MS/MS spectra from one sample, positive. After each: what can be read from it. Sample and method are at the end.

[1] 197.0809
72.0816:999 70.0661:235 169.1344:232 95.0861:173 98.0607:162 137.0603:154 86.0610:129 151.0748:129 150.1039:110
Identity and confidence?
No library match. Formula: undetermined. Losses from the precursor: C2H4O2 to 137.0603. Low-mass fragments fit 95.0861 C7H11+, 86.0610 C4H8NO+. RT 28 s.

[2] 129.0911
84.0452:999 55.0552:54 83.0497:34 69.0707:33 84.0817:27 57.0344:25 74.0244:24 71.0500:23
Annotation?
Tentative composition C7H13O2+. The call may need more than this one scan. Much of the strong signal is not assigned to this ion. RT 32 s.

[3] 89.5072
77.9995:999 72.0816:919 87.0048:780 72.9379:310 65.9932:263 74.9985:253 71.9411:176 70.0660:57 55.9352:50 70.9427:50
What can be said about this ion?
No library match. Formula: undetermined. RT 33 s.

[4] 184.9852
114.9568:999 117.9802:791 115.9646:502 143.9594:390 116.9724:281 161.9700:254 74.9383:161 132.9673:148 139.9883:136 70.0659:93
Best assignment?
Reads as inorganic or metal-containing ion. (p = 0.80). RT 33 s.

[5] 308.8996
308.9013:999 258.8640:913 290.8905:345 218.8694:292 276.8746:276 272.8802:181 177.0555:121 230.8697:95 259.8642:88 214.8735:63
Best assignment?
Reads as inorganic or metal-containing ion. (p = 0.80). RT 33 s.

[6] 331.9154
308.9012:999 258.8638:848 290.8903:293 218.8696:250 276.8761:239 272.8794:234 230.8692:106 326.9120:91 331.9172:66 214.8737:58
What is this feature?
Reads as inorganic or metal-containing ion. (p = 0.80). RT 33 s.

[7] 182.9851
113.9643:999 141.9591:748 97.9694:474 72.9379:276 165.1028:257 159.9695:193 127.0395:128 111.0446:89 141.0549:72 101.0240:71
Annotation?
Reads as inorganic or metal-containing ion. (p = 0.80). RT 33 s.

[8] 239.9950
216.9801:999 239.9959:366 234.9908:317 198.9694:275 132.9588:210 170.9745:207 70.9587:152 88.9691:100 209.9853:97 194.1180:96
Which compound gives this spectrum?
Reads as inorganic or metal-containing ion. (p = 0.80). RT 34 s.

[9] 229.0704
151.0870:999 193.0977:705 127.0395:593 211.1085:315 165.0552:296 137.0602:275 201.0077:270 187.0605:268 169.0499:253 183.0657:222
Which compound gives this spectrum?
Tentative composition C10H13O6+. RT 34 s.

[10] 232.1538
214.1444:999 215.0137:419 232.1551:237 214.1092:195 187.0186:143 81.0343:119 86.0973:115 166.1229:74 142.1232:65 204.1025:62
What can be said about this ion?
Tentative composition C11H22NO4+. (p = 0.78). RT 34 s.
Assigned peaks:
- 232.1551: C11H22NO4+ (precursor)
- 214.1444: C11H20NO3+ loss of H2O
- 166.1229: C10H16NO+ loss of CH6O3
- 142.1232: C8H16NO+ loss of C3H6O3
- 86.0973: C5H12N+
- 81.0343: C5H5O+

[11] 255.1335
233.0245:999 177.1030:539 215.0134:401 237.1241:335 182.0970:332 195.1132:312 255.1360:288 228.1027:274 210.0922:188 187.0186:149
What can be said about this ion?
Tentative composition C12H19N2O4+. Much of the strong signal is not assigned to this ion. RT 34 s.

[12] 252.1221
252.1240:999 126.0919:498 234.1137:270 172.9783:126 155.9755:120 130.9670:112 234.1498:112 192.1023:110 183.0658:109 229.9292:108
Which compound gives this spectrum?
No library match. Formula candidates: C13H18NO4+ (score 0.49, explains 45%). Losses from the precursor: H2O to 234.1137, C2H4O2 to 192.1023. Low-mass fragments fit 126.0919 C7H12NO+. RT 34 s.

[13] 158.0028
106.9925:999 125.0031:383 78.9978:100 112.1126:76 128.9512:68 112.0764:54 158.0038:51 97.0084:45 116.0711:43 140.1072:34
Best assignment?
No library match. Formula: undetermined. RT 34 s.

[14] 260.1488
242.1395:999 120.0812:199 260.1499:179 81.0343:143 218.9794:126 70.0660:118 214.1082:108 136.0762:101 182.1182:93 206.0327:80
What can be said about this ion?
Likely formula C12H21NO5 ([M+H]+, ion C12H22NO5+). (p = 0.82). RT 34 s.
Assigned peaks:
- 260.1499: C12H22NO5+ (precursor)
- 242.1395: C12H20NO4+ loss of H2O
- 214.1082: C10H16NO4+ loss of C2H6O
- 182.1182: C10H16NO2+ loss of C2H6O3
- 136.0762: C8H10NO+
- 120.0812: C8H10N+
- 81.0343: C5H5O+
- 70.0660: C4H8N+

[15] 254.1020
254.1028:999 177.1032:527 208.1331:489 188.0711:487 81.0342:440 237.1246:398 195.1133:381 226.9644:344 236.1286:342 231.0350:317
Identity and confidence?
The ion is C12H16NO5+. Another ion of the same compound would help confirm this. RT 34 s.

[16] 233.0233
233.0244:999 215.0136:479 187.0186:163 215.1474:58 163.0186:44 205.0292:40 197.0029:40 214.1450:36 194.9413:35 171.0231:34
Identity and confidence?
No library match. Formula candidates: C7H9N2O5S+ (score 0.28, explains 74%). Losses from the precursor: H2O to 215.0136, CH2O2 to 187.0186. RT 34 s.

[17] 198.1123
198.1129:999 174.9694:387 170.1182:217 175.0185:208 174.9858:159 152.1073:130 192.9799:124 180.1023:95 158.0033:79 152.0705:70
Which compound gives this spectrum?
Tentative composition C10H16NO3+. RT 35 s.

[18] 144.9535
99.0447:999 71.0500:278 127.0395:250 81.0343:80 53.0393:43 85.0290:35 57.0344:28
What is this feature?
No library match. Formula: undetermined. RT 35 s.

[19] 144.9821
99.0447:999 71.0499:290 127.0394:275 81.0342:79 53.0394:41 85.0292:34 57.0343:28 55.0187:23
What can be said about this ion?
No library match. Formula: undetermined. RT 35 s.

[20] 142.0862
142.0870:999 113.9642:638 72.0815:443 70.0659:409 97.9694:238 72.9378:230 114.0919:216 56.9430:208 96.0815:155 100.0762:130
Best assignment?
The ion is C7H12NO2+. (p = 0.91). RT 35 s.
Assigned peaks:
- 142.0870: C7H12NO2+ (precursor)
- 114.0919: C6H12NO+ loss of CO
- 100.0762: C5H10NO+ loss of C2H2O
- 96.0815: C6H10N+ loss of CH2O2
- 72.0815: C4H10N+ loss of C3H2O2
- 70.0659: C4H8N+ loss of C3H4O2

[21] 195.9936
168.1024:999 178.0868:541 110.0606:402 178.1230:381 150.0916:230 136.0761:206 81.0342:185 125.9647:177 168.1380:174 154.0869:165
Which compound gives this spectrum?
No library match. Formula: undetermined. RT 36 s.

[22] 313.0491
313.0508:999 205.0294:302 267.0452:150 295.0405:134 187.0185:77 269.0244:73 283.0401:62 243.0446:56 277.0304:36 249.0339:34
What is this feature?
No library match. Formula: undetermined. Losses from the precursor: H2O to 295.0405, CH2O to 283.0401, 2 H2O to 277.0304, CH2O2 to 267.0452. RT 37 s.

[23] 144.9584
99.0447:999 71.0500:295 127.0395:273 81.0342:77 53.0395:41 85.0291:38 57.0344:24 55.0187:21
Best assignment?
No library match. Formula: undetermined. RT 37 s.

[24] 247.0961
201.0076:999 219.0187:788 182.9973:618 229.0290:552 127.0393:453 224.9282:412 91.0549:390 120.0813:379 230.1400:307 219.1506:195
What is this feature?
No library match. Formula: undetermined. Low-mass fragments fit 127.0393 C6H7O3+, 91.0549 C7H7+. Often a marker: 91.0549 (benzyl or tropylium); isomers are possible. RT 37 s.

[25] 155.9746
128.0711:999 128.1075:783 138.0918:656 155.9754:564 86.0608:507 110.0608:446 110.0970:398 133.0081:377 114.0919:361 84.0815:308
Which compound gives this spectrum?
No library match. Formula: undetermined. RT 37 s.

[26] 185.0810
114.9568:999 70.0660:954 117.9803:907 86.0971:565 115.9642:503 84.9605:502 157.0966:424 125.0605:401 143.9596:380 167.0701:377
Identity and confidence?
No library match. Formula: undetermined. Losses from the precursor: H2O to 167.0701, C2H4O2 to 125.0605. Low-mass fragments fit 125.0605 C7H9O2+. RT 37 s.

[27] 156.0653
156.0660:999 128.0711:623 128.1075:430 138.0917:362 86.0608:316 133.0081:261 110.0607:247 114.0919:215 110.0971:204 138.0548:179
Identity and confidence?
Likely formula C7H9NO3 ([M+H]+, ion C7H10NO3+). (p = 0.77). RT 38 s.
Assigned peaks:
- 156.0660: C7H10NO3+ (precursor)
- 138.0548: C7H8NO2+ loss of H2O
- 128.0711: C6H10NO2+ loss of CO
- 110.0607: C6H8NO+ loss of CH2O2
- 86.0608: C4H8NO+ loss of C3H2O2

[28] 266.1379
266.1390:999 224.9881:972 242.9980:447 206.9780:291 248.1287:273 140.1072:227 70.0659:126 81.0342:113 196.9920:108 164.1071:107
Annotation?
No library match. Formula: undetermined. Losses from the precursor: H2O to 248.1287. Low-mass fragments fit 81.0342 C5H5O+, 70.0659 C4H8N+. RT 39 s.

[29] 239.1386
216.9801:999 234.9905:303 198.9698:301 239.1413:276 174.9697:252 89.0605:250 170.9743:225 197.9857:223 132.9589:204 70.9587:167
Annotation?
Tentative composition C12H19N2O3+. Another ion of the same compound would help confirm this. Much of the strong signal is not assigned to this ion. RT 39 s.

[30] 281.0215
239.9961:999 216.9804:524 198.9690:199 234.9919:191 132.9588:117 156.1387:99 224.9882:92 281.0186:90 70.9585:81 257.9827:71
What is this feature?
Probably not a sample metabolite as such: iron adduct ion, FeC10H13N2O4+. (p = 0.80). RT 39 s.

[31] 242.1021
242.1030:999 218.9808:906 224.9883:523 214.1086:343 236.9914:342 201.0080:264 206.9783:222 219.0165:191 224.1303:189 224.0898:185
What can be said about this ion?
Likely formula C11H15NO5 ([M+H]+, ion C11H16NO5+). RT 39 s.

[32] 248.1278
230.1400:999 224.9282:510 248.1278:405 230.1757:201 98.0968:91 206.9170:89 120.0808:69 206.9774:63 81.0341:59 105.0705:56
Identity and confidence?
Tentative composition C14H18NO3+. Another ion of the same compound would help confirm this. Much of the strong signal is not assigned to this ion. RT 39 s.

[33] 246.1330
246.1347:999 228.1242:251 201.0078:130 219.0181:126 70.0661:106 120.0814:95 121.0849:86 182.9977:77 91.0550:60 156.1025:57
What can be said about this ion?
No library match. Formula: undetermined. Losses from the precursor: H2O to 228.1242. Low-mass fragments fit 156.1025 C8H14NO2+, 120.0814 C8H10N+, 91.0550 C7H7+, 70.0661 C4H8N+. Often a marker: 120.0814 (phenylalanine immonium), 91.0550 (benzyl or tropylium), 70.0661 (proline immonium); isomers are possible. RT 40 s.

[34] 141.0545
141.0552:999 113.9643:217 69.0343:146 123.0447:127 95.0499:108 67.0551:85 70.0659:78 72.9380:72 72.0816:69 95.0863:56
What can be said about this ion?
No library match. Formula: undetermined. Losses from the precursor: H2O to 123.0447, CH2O2 to 95.0499, C2H2O3 to 67.0551. Low-mass fragments fit 123.0447 C7H7O2+, 95.0499 C6H7O+, 69.0343 C4H5O+, 67.0551 C5H7+. RT 41 s.

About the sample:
Source given for the study: cereal vinegar sediment (food)
Instrument: Q Exactive HF-X
Material: cereal vinegar sediment
Method: positive mode, HSS T3, Q Exactive HF-X
Extract: 80% methanol
Data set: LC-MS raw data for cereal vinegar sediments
Tags: cereal vinegar sediment, LC-MS
Repository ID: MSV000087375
